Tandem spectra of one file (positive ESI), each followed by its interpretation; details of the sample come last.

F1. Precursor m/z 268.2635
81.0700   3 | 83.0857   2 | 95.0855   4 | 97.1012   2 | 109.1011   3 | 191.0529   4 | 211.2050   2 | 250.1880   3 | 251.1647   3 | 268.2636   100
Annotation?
Ion formula probably C17H34NO+. Estimated probability 0.57. Eluted at 9.6 min.
Peaks: 81.0700 C6H9+; 83.0857 C6H11+; 95.0855 C7H11+; 97.1012 C7H13+; 109.1011 C8H13+; 211.2050 C14H27O+; 268.2636 precursor

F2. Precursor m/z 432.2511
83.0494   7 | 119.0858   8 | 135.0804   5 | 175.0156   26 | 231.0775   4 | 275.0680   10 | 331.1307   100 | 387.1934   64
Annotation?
Ion formula probably C23H39KNO4+. Another ion of the same compound would help confirm this. Estimated probability 0.61. Eluted at 9.6 min.
Peaks: 83.0494 C5H7O+; 119.0858 C9H11+; 135.0804 C9H11O+; 175.0156 C8H8KO2+; 231.0775 C12H16KO2+; 275.0680 C13H16KO4+; 331.1307 C17H24KO4+; 387.1934 C21H32KO4+

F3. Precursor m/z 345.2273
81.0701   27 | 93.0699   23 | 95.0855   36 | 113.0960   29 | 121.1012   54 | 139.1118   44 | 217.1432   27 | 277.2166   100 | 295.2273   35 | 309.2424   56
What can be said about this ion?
Ion C18H33O6+, likely [M+H]+ of C18H32O6; structure open. Estimated probability 0.80. Eluted at 9.7 min.
Peaks: 81.0701 C6H9+; 93.0699 C7H9+; 95.0855 C7H11+; 113.0960 C7H13O+; 121.1012 C9H13+; 139.1118 C9H15O+; 217.1432 C11H21O4+

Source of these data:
Source given for the study: environmental samples
Instrument: Q Exactive
Sample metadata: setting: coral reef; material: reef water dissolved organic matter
Study: Moorea2021 Diel PearlJam Recharge
Repository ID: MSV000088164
